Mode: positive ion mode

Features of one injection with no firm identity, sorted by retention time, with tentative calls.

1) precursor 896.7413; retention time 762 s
599.504 = 100 "C39H67O4+"; 600.505 = 61 "C38H66NO4+"; 226.951 = 44; 263.241 = 12; 430.909 = 9; 216.923 = 8; 498.896 = 8; 362.926 = 7;
599.578 = 7 "C41H75O2+"; 288.919 = 6; 601.528 = 6; 879.742 = 5; 256.963 = 5; 761.907 = 5; 293.949 = 5; 225.053 = 5 "C14H9O3+";
447.889 = 5; 301.207 = 4
Result: Best ion formula, uncertain: C56H98NO7+.

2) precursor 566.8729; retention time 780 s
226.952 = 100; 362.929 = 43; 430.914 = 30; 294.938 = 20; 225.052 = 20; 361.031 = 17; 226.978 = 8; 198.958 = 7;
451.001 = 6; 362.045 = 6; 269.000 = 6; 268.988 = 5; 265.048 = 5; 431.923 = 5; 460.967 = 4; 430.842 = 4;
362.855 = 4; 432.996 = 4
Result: Reads as inorganic or metal-containing ion.

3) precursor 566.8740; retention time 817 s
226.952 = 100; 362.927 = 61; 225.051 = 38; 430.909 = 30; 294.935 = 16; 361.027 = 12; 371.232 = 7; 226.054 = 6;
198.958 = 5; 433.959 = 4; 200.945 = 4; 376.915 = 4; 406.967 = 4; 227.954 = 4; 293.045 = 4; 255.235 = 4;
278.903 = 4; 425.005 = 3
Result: Reads as inorganic or metal-containing ion.

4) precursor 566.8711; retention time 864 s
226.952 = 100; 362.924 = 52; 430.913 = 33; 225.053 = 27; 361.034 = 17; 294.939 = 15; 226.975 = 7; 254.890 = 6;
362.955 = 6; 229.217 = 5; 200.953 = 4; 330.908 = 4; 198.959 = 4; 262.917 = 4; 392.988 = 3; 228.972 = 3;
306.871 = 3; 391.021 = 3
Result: Reads as inorganic or metal-containing ion.

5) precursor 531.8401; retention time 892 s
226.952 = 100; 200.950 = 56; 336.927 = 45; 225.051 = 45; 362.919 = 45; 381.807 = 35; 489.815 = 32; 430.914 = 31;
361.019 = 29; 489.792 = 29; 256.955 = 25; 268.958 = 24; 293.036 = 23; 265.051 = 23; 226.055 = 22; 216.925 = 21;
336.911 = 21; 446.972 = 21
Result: Losses from the precursor: C3H6 to 489.792.

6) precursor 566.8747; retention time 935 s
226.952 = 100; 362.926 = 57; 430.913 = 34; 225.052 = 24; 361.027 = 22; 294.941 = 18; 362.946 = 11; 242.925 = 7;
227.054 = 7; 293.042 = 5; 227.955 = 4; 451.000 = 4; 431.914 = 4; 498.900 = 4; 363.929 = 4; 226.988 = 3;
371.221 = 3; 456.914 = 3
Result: Reads as inorganic or metal-containing ion.

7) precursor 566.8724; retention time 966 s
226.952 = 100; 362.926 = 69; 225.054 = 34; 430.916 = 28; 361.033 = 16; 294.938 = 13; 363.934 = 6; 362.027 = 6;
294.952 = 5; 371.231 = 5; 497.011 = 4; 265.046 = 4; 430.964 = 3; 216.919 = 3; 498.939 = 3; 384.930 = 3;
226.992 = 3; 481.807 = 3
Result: Reads as inorganic or metal-containing ion.

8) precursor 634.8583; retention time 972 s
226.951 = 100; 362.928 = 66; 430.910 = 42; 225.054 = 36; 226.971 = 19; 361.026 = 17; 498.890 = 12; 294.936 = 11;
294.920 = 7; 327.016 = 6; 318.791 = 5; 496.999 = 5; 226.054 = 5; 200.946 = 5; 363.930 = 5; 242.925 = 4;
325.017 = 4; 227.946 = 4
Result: Reads as inorganic or metal-containing ion.

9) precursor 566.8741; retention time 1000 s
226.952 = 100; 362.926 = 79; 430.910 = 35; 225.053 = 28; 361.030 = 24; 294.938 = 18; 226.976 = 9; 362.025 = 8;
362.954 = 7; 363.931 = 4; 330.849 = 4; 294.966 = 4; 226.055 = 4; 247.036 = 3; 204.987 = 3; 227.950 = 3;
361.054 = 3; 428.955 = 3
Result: Reads as inorganic or metal-containing ion.

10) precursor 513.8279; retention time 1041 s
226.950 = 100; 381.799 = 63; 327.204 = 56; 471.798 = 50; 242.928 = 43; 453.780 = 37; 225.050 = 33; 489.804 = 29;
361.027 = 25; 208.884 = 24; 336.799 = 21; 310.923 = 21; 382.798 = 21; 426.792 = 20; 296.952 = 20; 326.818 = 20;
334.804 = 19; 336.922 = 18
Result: No confident match or formula.

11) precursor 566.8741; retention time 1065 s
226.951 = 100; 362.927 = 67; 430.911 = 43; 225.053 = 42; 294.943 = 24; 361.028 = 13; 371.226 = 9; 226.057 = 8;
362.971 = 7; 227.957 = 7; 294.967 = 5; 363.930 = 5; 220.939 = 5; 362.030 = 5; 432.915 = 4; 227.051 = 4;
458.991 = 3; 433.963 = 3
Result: Reads as inorganic or metal-containing ion.

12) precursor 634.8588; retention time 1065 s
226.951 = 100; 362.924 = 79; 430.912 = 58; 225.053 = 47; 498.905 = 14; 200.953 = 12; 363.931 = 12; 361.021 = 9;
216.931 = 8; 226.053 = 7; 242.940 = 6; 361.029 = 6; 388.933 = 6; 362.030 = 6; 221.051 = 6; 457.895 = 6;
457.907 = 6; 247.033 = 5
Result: Reads as inorganic or metal-containing ion.

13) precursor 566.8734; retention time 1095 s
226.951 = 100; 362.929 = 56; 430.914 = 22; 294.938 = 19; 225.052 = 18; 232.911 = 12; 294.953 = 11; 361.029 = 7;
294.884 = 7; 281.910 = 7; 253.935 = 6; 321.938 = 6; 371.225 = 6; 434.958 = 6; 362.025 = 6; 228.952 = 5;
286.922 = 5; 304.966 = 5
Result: Reads as inorganic or metal-containing ion.
